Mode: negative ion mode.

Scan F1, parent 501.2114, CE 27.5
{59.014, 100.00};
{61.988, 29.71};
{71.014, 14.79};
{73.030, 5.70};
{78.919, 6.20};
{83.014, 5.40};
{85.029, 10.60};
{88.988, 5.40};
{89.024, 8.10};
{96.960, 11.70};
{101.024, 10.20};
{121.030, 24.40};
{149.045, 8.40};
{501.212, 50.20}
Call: Low-mass fragments fit 101.024 C4H5O3-, 89.024 C3H5O3-, 85.029 C4H5O2-, 83.014 C4H3O2-, 73.030 C3H5O2-, 71.014 C3H3O2-, 59.014 C2H3O2-.

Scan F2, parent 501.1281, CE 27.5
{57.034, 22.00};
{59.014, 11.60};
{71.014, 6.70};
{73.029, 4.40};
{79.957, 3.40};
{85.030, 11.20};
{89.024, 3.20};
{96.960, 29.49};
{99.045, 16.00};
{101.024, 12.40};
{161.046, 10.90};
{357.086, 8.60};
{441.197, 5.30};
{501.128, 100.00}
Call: Ranked ion formulas (unconfirmed): C18H29O14S- 0.17. Low-mass fragments fit 101.024 C4H5O3-, 99.045 C5H7O2-, 89.024 C3H5O3-, 85.030 C4H5O2-, 73.029 C3H5O2-, 71.014 C3H3O2-, 59.014 C2H3O2-, 57.034 C3H5O-.

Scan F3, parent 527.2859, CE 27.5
{59.014, 6.60} C2H3O2-;
{71.014, 3.00};
{89.024, 2.70};
{101.024, 3.90};
{111.082, 6.90} C7H11O-;
{195.139, 4.50} C12H19O2-;
{247.207, 2.20};
{253.093, 16.10} C9H17O8-;
{291.196, 100.00} C18H27O3-;
{292.199, 5.00};
{527.285, 4.60} C27H43O10- precursor
Call: Ion C27H43O10-, likely [M-H]- of C27H44O10; structure open. Likely class: Fatty Acyls. (p = 0.86).

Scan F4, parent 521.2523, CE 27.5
{59.014, 2.80} C2H3O2-;
{61.988, 2.90};
{78.959, 27.49} O3P-;
{96.969, 2.60} H2O4P-;
{152.996, 39.50} C3H6O5P-;
{171.006, 3.50} C3H8O6P-;
{195.139, 11.90} C12H19O2-;
{223.134, 6.30} C13H19O3-;
{227.032, 3.20} C6H12O7P-;
{245.043, 2.00};
{275.201, 3.70};
{293.212, 53.42} C18H29O3-;
{294.215, 2.60};
{521.252, 100.00} C24H42O10P- precursor
Call: A weak lead: LPG 18:3;O, C24H43O10P, [M-H]-. (p = 0.89).

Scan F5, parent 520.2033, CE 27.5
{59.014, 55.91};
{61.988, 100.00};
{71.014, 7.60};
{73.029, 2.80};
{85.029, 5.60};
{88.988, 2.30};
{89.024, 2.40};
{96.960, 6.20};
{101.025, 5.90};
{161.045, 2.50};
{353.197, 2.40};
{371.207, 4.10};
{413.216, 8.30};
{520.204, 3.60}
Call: Low-mass fragments fit 101.025 C4H5O3-, 85.029 C4H5O2-, 71.014 C3H3O2-, 59.014 C2H3O2-.

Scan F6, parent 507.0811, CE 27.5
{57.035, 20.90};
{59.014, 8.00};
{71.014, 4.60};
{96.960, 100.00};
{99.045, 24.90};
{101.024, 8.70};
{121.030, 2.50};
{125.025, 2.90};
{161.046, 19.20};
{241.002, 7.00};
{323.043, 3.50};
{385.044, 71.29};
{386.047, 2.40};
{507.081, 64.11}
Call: Low-mass fragments fit 101.024 C4H5O3-, 99.045 C5H7O2-, 59.014 C2H3O2-, 57.035 C3H5O-.

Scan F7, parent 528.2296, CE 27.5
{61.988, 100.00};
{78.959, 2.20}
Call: Ranked ion formulas (unconfirmed): C25H40NO7P2- 0.32.

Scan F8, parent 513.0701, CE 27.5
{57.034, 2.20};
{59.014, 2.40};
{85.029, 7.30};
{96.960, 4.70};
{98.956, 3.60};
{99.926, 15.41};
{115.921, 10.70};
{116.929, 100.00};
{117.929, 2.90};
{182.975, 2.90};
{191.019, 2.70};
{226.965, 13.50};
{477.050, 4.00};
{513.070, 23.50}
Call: Likely inorganic or metal-containing ion. (p = 0.80).

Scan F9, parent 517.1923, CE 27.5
{57.034, 13.70} C3H5O-;
{59.014, 30.49} C2H3O2-;
{61.988, 62.70};
{71.014, 22.50} C3H3O2-;
{75.009, 9.30} C2H3O3-;
{85.029, 27.91} C4H5O2-;
{99.009, 8.80} C4H3O3-;
{99.045, 14.10} C5H7O2-;
{113.024, 27.10} C5H5O3-;
{125.025, 8.20} C6H5O3-;
{249.061, 10.00};
{267.072, 56.79} C9H15O9-;
{454.158, 14.29};
{517.193, 100.00} C23H33O13- precursor
Call: The ion is C23H33O13-. (p = 1.00).

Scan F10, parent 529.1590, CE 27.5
{57.034, 24.80} C3H5O-;
{59.014, 14.20} C2H3O2-;
{71.014, 4.70} C3H3O2-;
{79.957, 5.50};
{85.030, 3.00} C4H5O2-;
{89.025, 3.50} C3H5O3-;
{96.960, 36.40} HO4S-;
{99.045, 16.20} C5H7O2-;
{101.024, 11.60} C4H5O3-;
{161.046, 9.80} C6H9O5-;
{301.032, 3.60} C11H13N2O4S2-;
{385.118, 6.80} C19H21N4OS2-;
{466.095, 6.60};
{529.160, 100.00} C25H29N4O5S2- precursor
Call: Best ion formula, uncertain: C25H29N4O5S2-. (p = 0.59).

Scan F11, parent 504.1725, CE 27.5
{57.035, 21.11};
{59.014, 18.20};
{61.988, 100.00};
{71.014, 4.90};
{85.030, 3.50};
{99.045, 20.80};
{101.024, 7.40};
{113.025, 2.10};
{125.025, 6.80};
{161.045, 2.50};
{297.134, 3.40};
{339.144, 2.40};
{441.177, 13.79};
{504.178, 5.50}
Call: Low-mass fragments fit 125.025 C6H5O3-, 101.024 C4H5O3-, 99.045 C5H7O2-, 59.014 C2H3O2-, 57.035 C3H5O-.

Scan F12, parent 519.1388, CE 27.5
{57.034, 25.00} C3H5O-;
{59.014, 11.30} C2H3O2-;
{71.014, 4.20} C3H3O2-;
{79.957, 4.30};
{85.030, 16.30} C4H5O2-;
{96.960, 35.89} HO4S-;
{99.045, 19.70} C5H7O2-;
{101.024, 10.50} C4H5O3-;
{161.045, 10.70} C6H9O5-;
{191.020, 6.80} C6H7O7-;
{295.140, 4.40} C12H23O8-;
{327.087, 6.90};
{375.096, 8.20};
{519.139, 100.00} C18H31O15S- precursor
Call: Best ion formula, uncertain: C18H31O15S-. (p = 0.57).

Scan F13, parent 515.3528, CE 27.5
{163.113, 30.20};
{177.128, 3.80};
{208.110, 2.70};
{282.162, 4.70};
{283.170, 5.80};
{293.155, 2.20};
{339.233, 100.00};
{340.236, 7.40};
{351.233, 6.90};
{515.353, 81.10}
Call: Ion C35H47O3-, likely [M-H]- of C35H48O3; structure open.

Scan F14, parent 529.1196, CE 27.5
{57.034, 4.80} C3H5O-;
{59.014, 3.60};
{71.014, 2.90};
{85.029, 50.29} C4H5O2-;
{85.066, 14.79} C5H9O-;
{113.061, 15.10} C6H9O2-;
{115.040, 30.91} C5H7O3-;
{131.071, 2.90};
{135.045, 2.40};
{147.030, 2.60};
{157.050, 4.90} C7H9O4-;
{175.061, 100.00} C7H11O5-;
{191.020, 61.28} C6H7O7-;
{353.050, 7.20}
Call: Best ion formula, uncertain: C22H25O15-. (p = 0.57).

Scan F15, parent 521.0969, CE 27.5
{57.035, 23.40} C3H5O-;
{59.014, 20.40} C2H3O2-;
{61.988, 7.80};
{71.014, 10.10} C3H3O2-;
{85.030, 7.20} C4H5O2-;
{89.024, 4.10} C3H5O3-;
{96.960, 100.00} HO4S-;
{99.045, 25.39} C5H7O2-;
{101.024, 10.80} C4H5O3-;
{161.046, 20.90} C6H9O5-;
{167.108, 21.11} C10H15O2-;
{241.002, 7.40} C6H9O8S-;
{385.045, 62.01} C12H17O12S-;
{521.096, 62.21} C20H25O14S- precursor
Call: Best ion formula, uncertain: C20H25O14S-. (p = 0.72).

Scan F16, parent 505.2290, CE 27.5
{59.014, 17.90} C2H3O2-;
{61.988, 2.60};
{71.014, 3.90};
{73.029, 3.20};
{85.030, 3.50};
{89.024, 2.70};
{96.960, 5.90};
{101.024, 4.00} C4H5O3-;
{116.929, 2.40};
{209.118, 100.00} C12H17O3-;
{210.122, 3.30};
{235.082, 3.40};
{253.093, 11.10} C9H17O8-;
{505.223, 5.20}
Call: Best ion formula, uncertain: C23H37O12-. (p = 0.64).

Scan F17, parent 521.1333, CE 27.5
{57.035, 29.20} C3H5O-;
{59.014, 24.69} C2H3O2-;
{71.014, 15.91} C3H3O2-;
{73.030, 7.30} C3H5O2-;
{79.957, 5.70};
{85.029, 11.10} C4H5O2-;
{96.960, 36.30} HO4S-;
{99.045, 18.40} C5H7O2-;
{101.024, 20.80} C4H5O3-;
{113.025, 6.80} C5H5O3-;
{161.046, 14.20} C6H9O5-;
{359.280, 10.40};
{377.091, 8.90} C15H21O9S-;
{521.133, 100.00} C21H29O13S- precursor
Call: Best ion formula, uncertain: C21H29O13S-. (p = 0.82).

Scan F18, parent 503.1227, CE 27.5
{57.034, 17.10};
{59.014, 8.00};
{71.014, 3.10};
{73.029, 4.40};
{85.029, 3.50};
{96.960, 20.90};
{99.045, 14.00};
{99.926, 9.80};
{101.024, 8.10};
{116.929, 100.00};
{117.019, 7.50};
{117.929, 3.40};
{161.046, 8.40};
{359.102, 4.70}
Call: Low-mass fragments fit 117.019 C4H5O4-, 101.024 C4H5O3-, 99.045 C5H7O2-, 59.014 C2H3O2-, 57.034 C3H5O-.

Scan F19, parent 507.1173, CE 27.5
{57.034, 25.49} C3H5O-;
{59.014, 9.00} C2H3O2-;
{79.957, 10.00};
{81.035, 12.40} C5H5O-;
{96.960, 52.69} HO4S-;
{101.024, 12.40} C4H5O3-;
{113.061, 23.10} C6H9O2-;
{115.921, 39.99};
{116.929, 18.90};
{135.030, 13.31} C4H7O5-;
{283.134, 6.10};
{349.060, 14.00} C13H17O9S-;
{371.150, 18.60};
{507.117, 100.00} C20H27O13S- precursor
Call: Best ion formula, uncertain: C20H27O13S-. (p = 0.61).

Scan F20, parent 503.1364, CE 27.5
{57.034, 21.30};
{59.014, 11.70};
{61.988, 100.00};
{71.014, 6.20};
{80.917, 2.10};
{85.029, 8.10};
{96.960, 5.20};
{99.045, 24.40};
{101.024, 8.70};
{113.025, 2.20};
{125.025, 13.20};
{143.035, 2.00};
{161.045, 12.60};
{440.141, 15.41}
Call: Ranked ion formulas (unconfirmed): C16H27N2O16- 0.67. Assuming C16H27N2O16-: fragments: 161.045 C6H9O5-, 125.025 C6H5O3-, 101.024 C4H5O3-, 99.045 C5H7O2-, 85.029 C4H5O2-, 71.014 C3H3O2-, 59.014 C2H3O2-, 57.034 C3H5O-.

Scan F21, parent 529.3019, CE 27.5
{59.014, 6.90} C2H3O2-;
{71.014, 5.80} C3H3O2-;
{89.024, 5.70} C3H5O3-;
{101.024, 5.90} C4H5O3-;
{113.025, 3.00};
{161.046, 3.60};
{195.139, 9.40} C12H19O2-;
{223.134, 6.00} C13H19O3-;
{253.093, 31.40} C9H17O8-;
{275.202, 5.50} C18H27O2-;
{293.212, 100.00} C18H29O3-;
{294.215, 4.30}
Call: A weak lead: MGMG 18:3;O, C27H46O10, [M-H]-. (p = 0.59).

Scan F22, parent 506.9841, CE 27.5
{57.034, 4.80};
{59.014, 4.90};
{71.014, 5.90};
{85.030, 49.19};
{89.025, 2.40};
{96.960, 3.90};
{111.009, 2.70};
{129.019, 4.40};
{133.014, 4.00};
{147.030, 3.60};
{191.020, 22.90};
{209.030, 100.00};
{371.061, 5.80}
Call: Ranked ion formulas (unconfirmed): C15H11N2O16S- 0.08. Low-mass fragments fit 85.030 C4H5O2-, 71.014 C3H3O2-.

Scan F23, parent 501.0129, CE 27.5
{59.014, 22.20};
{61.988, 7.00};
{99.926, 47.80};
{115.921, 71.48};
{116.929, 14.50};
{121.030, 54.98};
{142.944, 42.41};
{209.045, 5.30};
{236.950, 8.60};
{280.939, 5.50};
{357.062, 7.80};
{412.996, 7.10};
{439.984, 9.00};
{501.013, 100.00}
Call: Likely inorganic or metal-containing ion. (p = 0.65).

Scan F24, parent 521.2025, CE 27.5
{59.014, 28.91} C2H3O2-;
{71.014, 19.70} C3H3O2-;
{85.030, 9.70} C4H5O2-;
{89.024, 11.70} C3H5O3-;
{101.024, 15.80} C4H5O3-;
{109.029, 6.80} C6H5O2-;
{113.025, 6.80} C5H5O3-;
{197.045, 7.50} C9H9O5-;
{241.050, 6.00} C14H9O4-;
{299.092, 4.10} C17H15O5-;
{313.108, 5.70} C18H17O5-;
{344.126, 20.80} C19H20O6-•;
{359.150, 52.49} C20H23O6-;
{521.202, 100.00} C26H33O11- precursor
Call: Likely Isolariciresinol 9-O-glucoside, COc1cc(C2c3cc(O)c(OC)cc3CC(COC3OC(CO)C(O)C(O)C3O)C2CO)ccc1O or a close isomer (C26H34O11, [M-H]-). Likely class: Lignan glycosides. (p = 0.89).
Structure candidates for C26H34O11 [M-H]-, most likely first: Isolariciresinol 9-O-glucoside, COc1cc(C2c3cc(O)c(OC)cc3CC(COC3OC(CO)C(O)C(O)C3O)C2CO)ccc1O (0.09); Isolariciresinol 9'-O-glucoside, COc1cc(C2c3cc(O)c(OC)cc3CC(CO)C2COC2OC(CO)C(O)C(O)C2O)ccc1O (0.06); not listed (0.85)

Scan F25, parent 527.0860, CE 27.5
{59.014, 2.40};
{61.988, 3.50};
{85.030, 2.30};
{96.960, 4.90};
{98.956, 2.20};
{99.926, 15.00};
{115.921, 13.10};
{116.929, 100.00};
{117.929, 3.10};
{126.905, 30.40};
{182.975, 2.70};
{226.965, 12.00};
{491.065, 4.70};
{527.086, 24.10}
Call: Likely inorganic or metal-containing ion. (p = 0.65).

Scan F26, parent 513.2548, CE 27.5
{57.035, 5.20} C3H5O-;
{59.014, 22.40} C2H3O2-;
{61.988, 7.30};
{71.014, 6.10} C3H3O2-;
{72.993, 3.50};
{85.030, 3.80};
{89.024, 3.30};
{96.960, 73.00};
{99.045, 4.70} C5H7O2-;
{101.024, 5.40} C4H5O3-;
{113.025, 3.20};
{217.144, 100.00} C11H21O4-;
{218.148, 3.70};
{253.093, 10.50} C9H17O8-
Call: Best ion formula, uncertain: C22H41O13-. (p = 0.86).

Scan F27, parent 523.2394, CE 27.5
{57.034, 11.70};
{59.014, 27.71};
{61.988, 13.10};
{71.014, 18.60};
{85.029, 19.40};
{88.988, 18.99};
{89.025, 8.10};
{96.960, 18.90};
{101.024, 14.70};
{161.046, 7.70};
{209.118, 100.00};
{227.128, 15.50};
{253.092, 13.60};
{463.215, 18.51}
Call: Low-mass fragments fit 101.024 C4H5O3-, 89.025 C3H5O3-, 85.029 C4H5O2-, 71.014 C3H3O2-, 59.014 C2H3O2-, 57.034 C3H5O-.

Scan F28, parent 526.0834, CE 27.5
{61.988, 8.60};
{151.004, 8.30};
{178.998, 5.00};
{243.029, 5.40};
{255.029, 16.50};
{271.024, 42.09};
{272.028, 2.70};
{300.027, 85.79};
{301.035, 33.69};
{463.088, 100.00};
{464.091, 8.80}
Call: No confident match or formula.

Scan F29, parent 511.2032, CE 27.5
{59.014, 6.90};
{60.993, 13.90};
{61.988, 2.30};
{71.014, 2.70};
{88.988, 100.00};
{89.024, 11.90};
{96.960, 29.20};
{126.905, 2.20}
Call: Ranked ion formulas (unconfirmed): C26H31N4O5S- 0.08. Low-mass fragments fit 89.024 C3H5O3-, 59.014 C2H3O2-.

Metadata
Species named by the depositors: Begonia cucullata
MS platform: Q Exactive
Title: Reference metabolome of Begonia cucullata, several tissues, redundant spectra removed
